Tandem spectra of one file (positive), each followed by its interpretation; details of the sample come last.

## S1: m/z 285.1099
97.0649 15 C6H9O+ (loss of C9H9NaO3)
101.0598 17 C5H9O2+ (loss of C10H9NaO2)
121.0648 11 C8H9O+ (loss of C7H9NaO3)
125.0598 13 C7H9O2+ (loss of C8H9NaO2)
127.1118 11 C8H15O+ (loss of C7H3NaO3)
161.0599 12 C10H9O2+ (loss of C5H9NaO2)
163.1119 23 C11H15O+ (loss of C4H3NaO3)
181.1226 21 C11H17O2+ (loss of C4HNaO2)
207.1379 13
209.1175 21 C12H17O3+ (loss of C3HNaO)
221.0601 16
225.0914 19 C15H13O2+ (loss of H5NaO2)
249.1853 16
251.1278 11
253.0859 100
254.0905 12
269.1381 14
285.1109 26 precursor
Assignment: Ion formula probably C15H18NaO4+. (p = 0.70). Elutes at 172 s.

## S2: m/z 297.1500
71.0495 54 C4H7O+
81.0701 55 C6H9+
93.0700 62 C7H9+
95.0492 47 C6H7O+
95.0856 63 C7H11+
99.0441 49 C5H7O2+ (loss of C14H14O)
99.0806 57 C6H11O+ (loss of C13H10O2)
107.0492 63 C7H7O+ (loss of C12H14O2)
107.0857 48 C8H11+ (loss of C11H10O3)
109.0650 75 C7H9O+ (loss of C12H12O2)
111.0805 47 C7H11O+ (loss of C12H10O2)
121.1013 46
123.0804 50
125.0960 50
133.0648 100 C9H9O+ (loss of C10H12O2)
232.9285 47
237.0915 70 C16H13O2+ (loss of C3H8O)
279.1361 59
Assignment: Ion formula probably C19H21O3+. This scan alone may not settle the call. (p = 0.71). Elutes at 178 s.

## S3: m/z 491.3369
95.0857 39 C7H11+
107.0855 51 C8H11+
119.0859 40 C9H11+
121.0648 37 C8H9O+
121.1013 43
133.1013 49
135.0803 42
145.1017 42 C11H13+
147.1171 49 C11H15+
159.1171 42 C12H15+
161.0963 82 C11H13O+
175.1119 47 C12H15O+
189.1273 60 C13H17O+
201.1276 52 C14H17O+
407.2945 47 C28H39O2+ (loss of CH8O4)
419.2958 37 C29H39O2+ (loss of H8O4)
425.3051 100 C28H41O3+ (loss of CH6O3)
437.3050 89 C29H41O3+ (loss of 3 H2O)
Assignment: Likely formula C29H46O6 ([M+H]+, ion C29H47O6+). (p = 0.86). Elutes at 188 s.

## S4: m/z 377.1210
95.0857 9 C7H11+
99.0441 10 C5H7O2+
107.0857 8 C8H11+
109.0649 10 C7H9O+
123.0804 8
125.0598 10 C7H9O2+
125.0961 11
137.0597 10 C8H9O2+
151.0391 100 C8H7O3+
151.0750 8 C9H11O2+
153.0547 17 C8H9O3+
167.0704 10 C9H11O3+
177.0549 9 C10H9O3+
178.0625 69 C10H10O3+•
179.0701 11 C10H11O3+ (loss of C9H10O5)
181.0496 31 C9H9O4+ (loss of C10H12O4)
195.0651 11 C10H11O4+ (loss of C9H10O4)
196.0730 41 C10H12O4+•
Assignment: Likely formula C19H20O8 ([M+H]+, ion C19H21O8+). (p = 0.84). Elutes at 188 s.

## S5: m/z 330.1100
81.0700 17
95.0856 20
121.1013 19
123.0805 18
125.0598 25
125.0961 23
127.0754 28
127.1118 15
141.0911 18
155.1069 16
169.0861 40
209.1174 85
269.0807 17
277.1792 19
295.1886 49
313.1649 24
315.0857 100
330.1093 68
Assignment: Small ions: 155.1069 C9H15O2+, 141.0911 C8H13O2+, 127.1118 C8H15O+, 127.0754 C7H11O2+, 125.0598 C7H9O2+, 95.0856 C7H11+, 81.0700 C6H9+. Elutes at 197 s.

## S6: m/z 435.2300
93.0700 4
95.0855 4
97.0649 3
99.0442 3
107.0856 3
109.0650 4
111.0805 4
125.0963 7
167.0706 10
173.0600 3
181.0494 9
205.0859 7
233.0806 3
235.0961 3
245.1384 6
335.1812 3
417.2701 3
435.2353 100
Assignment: Small ions: 109.0650 C7H9O+, 107.0856 C8H11+, 99.0442 C5H7O2+, 97.0649 C6H9O+, 95.0855 C7H11+, 93.0700 C7H9+. Candidate ion formulas, none certain: C24H36O5P+ (91% of fragment height). Elutes at 197 s.

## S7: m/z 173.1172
67.0547 14 C5H7+ (loss of C4H10O3)
69.0339 7 C4H5O+ (loss of C5H12O2)
71.0495 8 C4H7O+ (loss of C5H10O2)
93.0700 16 C7H9+ (loss of C2H8O3)
95.0856 100 C7H11+ (loss of C2H6O3)
99.0032 8
109.1012 17 C8H13+ (loss of CH2O2 + H2O)
113.0961 25 C7H13O+ (loss of C2H4O2)
115.0543 7
117.0699 10
119.0857 8 C9H11+ (loss of 3 H2O)
122.0193 53
131.0856 10
132.0036 18
137.0962 12 C9H13O+ (loss of 2 H2O)
145.0650 10
145.1014 7
150.0143 90
Assignment: Likely formula C9H16O3 ([M+H]+, ion C9H17O3+). (p = 0.84). Elutes at 198 s.
Chance of each structure for C9H16O3 [M+H]+: 6-[(2S)-butan-2-yl]-4-hydroxyoxan-2-one, CCC(C)C1CC(O)CC(=O)O1 (0.06); Prelactone B, CC(C)C1OC(=O)CC(O)C1C (0.05); other (0.89)

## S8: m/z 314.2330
107.0492 100 C7H7O+
108.0526 15
127.1118 9 C8H15O+ (loss of C9H17NO3)
133.0648 59 C9H9O+ (loss of C8H23NO3)
134.0682 13
155.1068 8 C9H15O2+ (loss of C8H17NO2)
177.0911 7
191.1067 3
195.1014 5
245.1537 5
263.1641 6
281.1746 14
Assignment: Ion formula probably C17H32NO4+. (p = 0.80). Elutes at 204 s.

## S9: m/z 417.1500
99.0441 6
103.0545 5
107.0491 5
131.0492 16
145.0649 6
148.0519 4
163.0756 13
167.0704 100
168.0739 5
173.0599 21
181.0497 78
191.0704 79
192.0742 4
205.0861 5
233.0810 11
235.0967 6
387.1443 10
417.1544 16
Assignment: Small ions: 103.0545 C8H7+, 99.0441 C5H7O2+. Elutes at 205 s.

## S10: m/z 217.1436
55.0548 27 C4H7+ (loss of C7H14O4)
57.0340 13 C3H5O+ (loss of C8H16O3)
67.0547 21 C5H7+ (loss of C6H14O4)
69.0702 52 C5H9+ (loss of C6H12O4)
71.0495 29 C4H7O+ (loss of C7H14O3)
73.0651 13 C4H9O+ (loss of C7H12O3)
79.0544 20 C6H7+ (loss of C5H14O4)
81.0701 34 C6H9+ (loss of C5H12O4)
83.0857 18 C6H11+ (loss of C5H10O4)
93.0700 25 C7H9+ (loss of C4H12O4)
95.0855 27 C7H11+ (loss of C4H10O4)
97.0648 32 C6H9O+ (loss of C5H12O3)
97.1011 21 C7H13+ (loss of C4H8O4)
107.0856 37 C8H11+ (loss of C3H10O4)
135.1168 100 C10H15+ (loss of CH6O4)
153.1276 57 C10H17O+ (loss of CH2O2 + H2O)
185.0829 16
217.1424 74 precursor
Assignment: Likely Undecanedioic acid, O=C(O)CCCCCCCCCC(=O)O (C11H20O4, [M+H]+). (p = 0.86). Elutes at 216 s.
Chance of each structure for C11H20O4 [M+H]+: Undecanedioic acid, O=C(O)CCCCCCCCCC(=O)O (0.86); other (0.14)

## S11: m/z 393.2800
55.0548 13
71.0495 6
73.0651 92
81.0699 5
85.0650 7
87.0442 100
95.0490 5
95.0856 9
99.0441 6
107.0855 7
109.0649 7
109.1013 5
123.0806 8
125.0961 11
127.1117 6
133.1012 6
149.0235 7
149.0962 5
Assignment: Small ions: 149.0962 C10H13O+, 109.0649 C7H9O+, 107.0855 C8H11+, 99.0441 C5H7O2+, 95.0856 C7H11+, 87.0442 C4H7O2+, 85.0650 C5H9O+, 81.0699 C6H9+, 73.0651 C4H9O+, 71.0495 C4H7O+, 55.0548 C4H7+. Candidate ion formulas, none certain: C27H37O2+ (96% of fragment height). Elutes at 220 s.

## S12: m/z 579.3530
85.0650 3 C5H9O+
95.0493 3 C6H7O+
99.0440 3 C5H7O2+
107.0859 4 C8H11+
109.0650 3 C7H9O+
111.0807 3 C7H11O+
121.1015 3
125.0965 10
133.1018 3
149.0967 4 C10H13O+
353.1960 3 C19H29O6+
379.2106 3 C21H31O6+
399.2927 6
411.2387 7 C22H35O7+ (loss of C10H16O2)
421.2625 3
463.2707 8 C26H39O7+ (loss of C6H12O2)
521.3088 3 C29H45O8+ (loss of C3H6O)
579.3533 100 precursor
Assignment: Ion formula probably C32H51O9+. (p = 0.65). Elutes at 221 s.

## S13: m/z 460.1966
93.0698 10 C7H9+
99.0439 17 C5H7O2+
107.0857 11 C8H11+
109.0650 12 C7H9O+
111.0806 12 C7H11O+
119.0857 11 C9H11+
125.0960 26
151.0755 53 C9H11O2+
161.0596 12 C10H9O2+
175.0755 54 C11H11O2+
187.0754 25 C12H11O2+
193.0858 18 C11H13O3+
205.0864 15 C12H13O3+
221.0811 19 C12H13O4+
309.1120 11 C19H17O4+ (loss of C5H13NO4)
324.1354 100 C20H20O4+•
336.1363 16 C21H20O4+•
342.1466 38 C20H22O5+•
Assignment: Likely formula C24H26O8 ([M+NH4]+, ion C24H30NO8+). (p = 0.78). Elutes at 221 s.

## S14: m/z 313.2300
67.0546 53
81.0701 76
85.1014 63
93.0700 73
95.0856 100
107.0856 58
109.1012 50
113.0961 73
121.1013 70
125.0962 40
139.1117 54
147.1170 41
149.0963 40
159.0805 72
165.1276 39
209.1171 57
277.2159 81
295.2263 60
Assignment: Small ions: 165.1276 C11H17O+, 109.1012 C8H13+, 107.0856 C8H11+, 95.0856 C7H11+, 93.0700 C7H9+, 85.1014 C6H13+, 81.0701 C6H9+, 67.0546 C5H7+. Elutes at 240 s.

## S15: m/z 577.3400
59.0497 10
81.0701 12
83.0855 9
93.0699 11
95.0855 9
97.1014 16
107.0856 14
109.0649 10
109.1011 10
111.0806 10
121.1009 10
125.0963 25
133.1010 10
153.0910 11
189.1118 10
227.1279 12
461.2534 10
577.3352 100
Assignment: Small ions: 111.0806 C7H11O+, 109.1011 C8H13+, 109.0649 C7H9O+, 107.0856 C8H11+, 97.1014 C7H13+, 95.0855 C7H11+, 93.0699 C7H9+, 83.0855 C6H11+, 81.0701 C6H9+, 59.0497 C3H7O+. Candidate ion formulas, none certain: C29H53O9S+ (95% of fragment height). Elutes at 247 s.

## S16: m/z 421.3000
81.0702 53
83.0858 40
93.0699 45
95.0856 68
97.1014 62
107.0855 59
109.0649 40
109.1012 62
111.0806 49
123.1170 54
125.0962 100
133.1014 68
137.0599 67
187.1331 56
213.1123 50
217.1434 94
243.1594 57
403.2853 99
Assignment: Small ions: 123.1170 C9H15+, 111.0806 C7H11O+, 109.1012 C8H13+, 109.0649 C7H9O+, 107.0855 C8H11+, 97.1014 C7H13+, 95.0856 C7H11+, 93.0699 C7H9+, 83.0858 C6H11+, 81.0702 C6H9+. Elutes at 249 s.

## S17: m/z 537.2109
55.0548 16 C4H7+
73.0651 100 C4H9O+
86.0965 3
87.0442 28 C4H7O2+
95.0855 3
104.1071 11
107.0855 3
125.0957 4
137.0597 4
145.0285 29 C9H5O2+
145.1222 5 C8H17O2+
151.0750 3
177.0547 100 C10H9O3+
184.0734 14 C9H12O4+•
189.0911 7 C12H13O2+
201.0914 4 C13H13O2+
219.1019 43 C13H15O3+
447.3471 4
Assignment: Likely formula C30H32O9 ([M+H]+, ion C30H33O9+). (p = 0.82). Elutes at 263 s.
Chance of each structure for C30H32O9 [M+H]+: 9-O-Feruloyllariciresinol, COc1cc(C=CC(=O)OCC2C(Cc3ccc(O)c(OC)c3)COC2c2ccc(O)c(OC)c2)ccc1O (0.38); COc1cc(C=CC(=O)OCC2C(CO)Cc3cc(OC)c(O)cc3C2c2ccc(O)c(OC)c2)ccc1O (0.13); other (0.49)

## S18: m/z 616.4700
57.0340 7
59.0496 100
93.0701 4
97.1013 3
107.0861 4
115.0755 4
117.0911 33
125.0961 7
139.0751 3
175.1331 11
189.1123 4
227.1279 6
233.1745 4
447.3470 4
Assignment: Candidate ion formulas, none certain: C34H67NO6P+ (100% of fragment height). The first would be C34H66NO6P as [M+H]+. Under C34H67NO6P+: main product ions: 175.1331 C9H19O3+, 117.0911 C6H13O2+, 115.0755 C6H11O2+, 59.0496 C3H7O+, 57.0340 C3H5O+. Elutes at 268 s.

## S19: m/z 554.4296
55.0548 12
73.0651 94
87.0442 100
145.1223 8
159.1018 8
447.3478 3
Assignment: Small ions: 159.1018 C8H15O3+, 87.0442 C4H7O2+, 73.0651 C4H9O+, 55.0548 C4H7+. Elutes at 270 s.

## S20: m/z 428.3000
59.0496 39 C3H7O+
71.0494 41 C4H7O+
81.0700 45 C6H9+
93.0699 53 C7H9+
95.0857 40 C7H11+
99.0440 95 C5H7O2+
107.0854 55 C8H11+
109.0647 36 C7H9O+
109.1012 36 C8H13+
121.1012 35
123.0804 39
125.0962 68
133.0648 36 C9H9O+
163.1116 36 C11H15O+
205.1226 56 C13H17O2+
223.1328 100 C13H19O3+
375.2537 54 C23H35O4+ (loss of 2 H2O + NH3)
393.2667 70
Assignment: Likely formula C23H38O6 ([M+NH4]+, ion C23H42NO6+). (p = 0.84). Elutes at 272 s.

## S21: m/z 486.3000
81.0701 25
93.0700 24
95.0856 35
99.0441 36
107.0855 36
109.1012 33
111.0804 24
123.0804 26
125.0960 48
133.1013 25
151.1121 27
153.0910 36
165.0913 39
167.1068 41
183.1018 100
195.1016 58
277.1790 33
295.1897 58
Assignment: Small ions: 151.1121 C10H15O+, 109.1012 C8H13+, 107.0855 C8H11+, 99.0441 C5H7O2+, 95.0856 C7H11+, 93.0700 C7H9+, 81.0701 C6H9+. Candidate ion formulas, none certain: C24H44N3O5S+ (100% of fragment height). Elutes at 272 s.

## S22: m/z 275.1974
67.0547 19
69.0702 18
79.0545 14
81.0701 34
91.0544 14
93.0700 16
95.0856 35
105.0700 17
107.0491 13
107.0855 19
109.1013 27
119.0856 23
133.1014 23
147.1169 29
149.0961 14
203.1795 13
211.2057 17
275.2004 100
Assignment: Small ions: 109.1013 C8H13+, 107.0855 C8H11+, 95.0856 C7H11+, 93.0700 C7H9+, 81.0701 C6H9+, 79.0545 C6H7+, 69.0702 C5H9+, 67.0547 C5H7+. Candidate ion formulas, none certain: C13H27N2O4+ (91% of fragment height). Elutes at 274 s.

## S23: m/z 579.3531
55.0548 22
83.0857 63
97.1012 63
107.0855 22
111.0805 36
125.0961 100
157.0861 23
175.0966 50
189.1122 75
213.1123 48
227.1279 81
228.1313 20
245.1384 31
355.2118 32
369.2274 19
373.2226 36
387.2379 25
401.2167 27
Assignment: Ion formula probably C28H52NO11+. The selected precursor is its M+1 isotope peak. (p = 0.56). Elutes at 275 s.

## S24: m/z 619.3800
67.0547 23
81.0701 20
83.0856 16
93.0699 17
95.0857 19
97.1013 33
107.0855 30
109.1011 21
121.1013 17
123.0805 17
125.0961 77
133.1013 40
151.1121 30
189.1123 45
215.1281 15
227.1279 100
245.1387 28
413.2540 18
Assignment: Small ions: 151.1121 C10H15O+, 109.1011 C8H13+, 107.0855 C8H11+, 97.1013 C7H13+, 95.0857 C7H11+, 93.0699 C7H9+, 83.0856 C6H11+, 81.0701 C6H9+, 67.0547 C5H7+. Candidate ion formulas, none certain: C30H55N2O11+ (100% of fragment height). Elutes at 276 s.

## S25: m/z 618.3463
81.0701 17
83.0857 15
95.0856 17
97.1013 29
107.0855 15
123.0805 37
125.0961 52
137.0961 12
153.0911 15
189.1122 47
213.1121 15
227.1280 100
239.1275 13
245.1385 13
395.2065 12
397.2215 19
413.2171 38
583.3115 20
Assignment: Losses from the precursor: H2O + NH3 to 583.3115. Small ions: 107.0855 C8H11+, 97.1013 C7H13+, 95.0856 C7H11+, 83.0857 C6H11+, 81.0701 C6H9+. Candidate ion formulas, none certain: C30H52NO12+ (100% of fragment height). Elutes at 287 s.

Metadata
Source: Homo sapiens
Instrument: Q Exactive
Preparation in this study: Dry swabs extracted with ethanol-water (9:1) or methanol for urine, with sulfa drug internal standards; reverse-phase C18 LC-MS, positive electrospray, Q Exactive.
Clinical group: healthy
Method: C18 positive ESI, Q Exactive
Material: nasal cavity
Extract: ethanol-water (9:1)
Study: Amerindians UrbanizationGradient
